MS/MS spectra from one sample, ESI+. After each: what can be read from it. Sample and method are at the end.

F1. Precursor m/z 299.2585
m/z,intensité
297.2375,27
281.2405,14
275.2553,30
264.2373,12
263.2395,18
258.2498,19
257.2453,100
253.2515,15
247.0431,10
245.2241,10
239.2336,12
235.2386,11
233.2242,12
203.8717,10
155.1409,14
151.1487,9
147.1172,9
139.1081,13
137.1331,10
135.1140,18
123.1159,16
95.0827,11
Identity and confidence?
Tentative composition C18H35O3+. Retention 6.7 min.
Peaks:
123.1159 = C9H15+ (loss of C9H20O3)
137.1331 = C10H17+ (loss of C8H18O3)
147.1172 = C11H15+ (loss of C7H20O3)
151.1487 = C11H19+ (loss of C7H16O3)
155.1409 = C10H19O+ (loss of C8H16O2)
233.2242 = C17H29+ (loss of CH6O3)
235.2386 = C17H31+ (loss of CH2O2 + H2O)
239.2336 = C16H31O+ (loss of C2H4O2)
245.2241 = C18H29+ (loss of 3 H2O)
253.2515 = C17H33O+ (loss of CH2O2)
257.2453 = C16H33O2+ (loss of C2H2O)

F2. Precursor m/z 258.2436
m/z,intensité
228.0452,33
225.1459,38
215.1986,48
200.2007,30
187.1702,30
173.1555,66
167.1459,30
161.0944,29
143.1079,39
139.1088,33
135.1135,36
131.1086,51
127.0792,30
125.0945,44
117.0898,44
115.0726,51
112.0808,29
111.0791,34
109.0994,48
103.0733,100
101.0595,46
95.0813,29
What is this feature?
Tentative composition C15H32NO2+. Retention 3.0 min.

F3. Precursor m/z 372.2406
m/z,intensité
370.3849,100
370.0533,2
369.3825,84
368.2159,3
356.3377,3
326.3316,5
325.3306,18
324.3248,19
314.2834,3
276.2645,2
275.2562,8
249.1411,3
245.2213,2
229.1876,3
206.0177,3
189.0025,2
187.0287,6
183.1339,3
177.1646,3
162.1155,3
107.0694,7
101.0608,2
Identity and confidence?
Tentative composition C16H38NO6S+. Another ion of the same compound would help confirm this. Some main peaks are unassigned, so the spectrum may be mixed. Retention 6.2 min.

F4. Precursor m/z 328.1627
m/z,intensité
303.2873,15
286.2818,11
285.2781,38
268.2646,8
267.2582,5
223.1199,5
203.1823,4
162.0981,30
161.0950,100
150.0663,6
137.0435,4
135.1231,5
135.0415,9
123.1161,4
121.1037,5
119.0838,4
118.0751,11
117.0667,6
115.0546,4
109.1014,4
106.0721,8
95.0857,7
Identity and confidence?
Tentative composition C20H23O4+. What was isolated is the M+1 isotope of that ion. Retention 6.3 min.

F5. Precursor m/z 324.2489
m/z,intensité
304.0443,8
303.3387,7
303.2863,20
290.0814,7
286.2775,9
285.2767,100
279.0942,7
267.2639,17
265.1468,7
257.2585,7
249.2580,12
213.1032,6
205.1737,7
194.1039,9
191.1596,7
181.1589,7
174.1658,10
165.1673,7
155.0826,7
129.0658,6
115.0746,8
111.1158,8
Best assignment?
Tentative composition C17H35NNaO3+. Another ion of the same compound would help confirm this. Some main peaks are unassigned, so the spectrum may be mixed. Retention 4.5 min.

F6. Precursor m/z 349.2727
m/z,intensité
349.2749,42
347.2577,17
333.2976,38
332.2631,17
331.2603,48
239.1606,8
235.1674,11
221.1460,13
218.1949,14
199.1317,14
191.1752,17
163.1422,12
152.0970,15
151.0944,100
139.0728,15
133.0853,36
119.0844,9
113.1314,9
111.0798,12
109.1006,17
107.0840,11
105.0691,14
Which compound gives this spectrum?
Tentative composition C22H37O3+. Another ion of the same compound would help confirm this. Retention 6.9 min.

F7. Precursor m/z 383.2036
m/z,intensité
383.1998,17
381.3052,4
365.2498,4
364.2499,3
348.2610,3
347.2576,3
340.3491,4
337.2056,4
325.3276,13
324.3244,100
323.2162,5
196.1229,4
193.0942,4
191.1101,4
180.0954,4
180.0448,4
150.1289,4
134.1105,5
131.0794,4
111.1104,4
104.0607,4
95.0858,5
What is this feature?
Tentative composition C18H32NaO7+. Another ion of the same compound would help confirm this. Some main peaks are unassigned, so the spectrum may be mixed. Retention 6.3 min.

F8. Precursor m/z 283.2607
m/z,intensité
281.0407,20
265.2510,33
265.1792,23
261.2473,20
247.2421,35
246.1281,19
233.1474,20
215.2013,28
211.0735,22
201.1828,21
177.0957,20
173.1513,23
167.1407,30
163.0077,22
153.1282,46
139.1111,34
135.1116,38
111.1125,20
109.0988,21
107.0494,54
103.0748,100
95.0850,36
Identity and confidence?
Tentative composition C18H35O2+. Some main peaks are unassigned, so the spectrum may be mixed. Retention 3.7 min.

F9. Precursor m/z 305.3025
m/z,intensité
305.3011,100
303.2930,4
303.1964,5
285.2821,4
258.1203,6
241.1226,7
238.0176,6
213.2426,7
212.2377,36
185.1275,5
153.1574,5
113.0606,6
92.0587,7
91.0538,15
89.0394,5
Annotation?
Tentative composition C21H38N+. What was isolated is the M+1 isotope of that ion. Retention 5.6 min.

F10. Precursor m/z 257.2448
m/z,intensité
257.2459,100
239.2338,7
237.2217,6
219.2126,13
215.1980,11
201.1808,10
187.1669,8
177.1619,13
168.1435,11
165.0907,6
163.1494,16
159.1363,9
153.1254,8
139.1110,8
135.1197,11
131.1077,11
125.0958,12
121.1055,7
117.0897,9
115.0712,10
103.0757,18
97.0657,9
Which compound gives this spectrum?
Tentative composition C16H33O2+. This scan alone may not settle the call. Retention 3.7 min.

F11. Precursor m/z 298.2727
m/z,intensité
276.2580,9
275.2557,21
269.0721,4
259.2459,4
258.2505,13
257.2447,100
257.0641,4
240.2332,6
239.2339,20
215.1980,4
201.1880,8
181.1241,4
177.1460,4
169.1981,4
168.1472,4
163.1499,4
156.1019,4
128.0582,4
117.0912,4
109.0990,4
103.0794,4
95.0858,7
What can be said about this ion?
Tentative composition C18H36NO2+. Retention 3.7 min.
Peaks:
95.0858 = C7H11+
109.0990 = C8H13+ (loss of C10H23NO2)
117.0912 = C6H13O2+ (loss of C12H23N)
215.1980 = C13H27O2+ (loss of C5H9N)
239.2339 = C16H31O+ (loss of C2H5NO)
240.2332 = C15H30NO+ (loss of C3H6O)
257.2447 = C16H33O2+ (loss of C2H3N)

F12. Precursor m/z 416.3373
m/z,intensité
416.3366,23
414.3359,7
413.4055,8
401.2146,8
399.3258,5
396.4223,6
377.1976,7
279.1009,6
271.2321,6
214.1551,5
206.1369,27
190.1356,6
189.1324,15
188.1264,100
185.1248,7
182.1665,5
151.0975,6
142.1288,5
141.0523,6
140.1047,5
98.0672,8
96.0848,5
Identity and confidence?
Ion C23H46NO5+, likely [M+H]+ of C23H45NO5; structure open. Class: Fatty Acyls. This scan alone may not settle the call. Retention 7.0 min.
Peaks:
140.1047 = C8H14NO+
141.0523 = C7H9O3+
188.1264 = C9H18NO3+
206.1369 = C9H20NO4+
416.3366 = C23H46NO5+ (precursor)
Chance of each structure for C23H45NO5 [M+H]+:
CCCCCCCCCCCCCC(=O)OCCCNC(=O)C(O)C(C)(C)CO (in silico), p=13%
other, p=87%

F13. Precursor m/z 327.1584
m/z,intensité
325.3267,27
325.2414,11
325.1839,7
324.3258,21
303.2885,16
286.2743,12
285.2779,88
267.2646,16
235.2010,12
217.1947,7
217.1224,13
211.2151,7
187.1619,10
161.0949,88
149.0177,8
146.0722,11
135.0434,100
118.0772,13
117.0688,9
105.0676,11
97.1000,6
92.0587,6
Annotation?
Ion C20H23O4+, likely [M+H]+ of C20H22O4; structure open. Retention 6.3 min.
Peaks:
97.1000 = C7H13+
105.0676 = C8H9+
117.0688 = C9H9+
135.0434 = C8H7O2+ (loss of C12H16O2)
161.0949 = C11H13O+ (loss of C9H10O3)
217.1224 = C14H17O2+ (loss of C6H6O2)

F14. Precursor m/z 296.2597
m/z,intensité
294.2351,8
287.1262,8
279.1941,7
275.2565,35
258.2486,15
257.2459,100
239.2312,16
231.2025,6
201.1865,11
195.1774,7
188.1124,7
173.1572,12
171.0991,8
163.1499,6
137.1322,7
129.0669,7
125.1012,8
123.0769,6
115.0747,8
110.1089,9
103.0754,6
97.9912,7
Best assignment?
Tentative composition C18H34NO2+. Retention 4.8 min.
Peaks:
103.0754 = C5H11O2+ (loss of C13H23N)
115.0747 = C6H11O2+ (loss of C12H23N)
137.1322 = C10H17+ (loss of C8H17NO2)
257.2459 = C16H33O2+ (loss of C2HN)

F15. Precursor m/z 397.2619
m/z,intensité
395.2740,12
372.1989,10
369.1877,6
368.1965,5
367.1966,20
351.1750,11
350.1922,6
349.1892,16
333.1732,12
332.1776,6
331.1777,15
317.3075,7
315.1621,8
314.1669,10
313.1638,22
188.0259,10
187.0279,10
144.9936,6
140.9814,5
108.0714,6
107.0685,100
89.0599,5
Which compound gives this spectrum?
Tentative composition C19H41O6S+. Another ion of the same compound would help confirm this. Retention 7.6 min.
Peaks:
89.0599 = C4H9O2+
107.0685 = C4H11O3+
144.9936 = C5H5O3S+
187.0279 = C4H11O6S+
313.1638 = C13H29O6S+ (loss of C6H12)

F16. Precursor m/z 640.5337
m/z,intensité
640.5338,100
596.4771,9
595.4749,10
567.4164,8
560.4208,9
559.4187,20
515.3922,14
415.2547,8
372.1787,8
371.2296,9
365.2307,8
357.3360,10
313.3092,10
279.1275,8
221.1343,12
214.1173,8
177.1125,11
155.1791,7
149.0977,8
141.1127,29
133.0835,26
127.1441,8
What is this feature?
Tentative composition C34H74NO9+. Retention 7.9 min.

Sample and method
Source: Homo sapiens
Instrument: maXis
Study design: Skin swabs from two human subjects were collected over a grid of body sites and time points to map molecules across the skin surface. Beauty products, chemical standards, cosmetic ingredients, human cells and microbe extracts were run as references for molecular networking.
Material: skin swab
Title: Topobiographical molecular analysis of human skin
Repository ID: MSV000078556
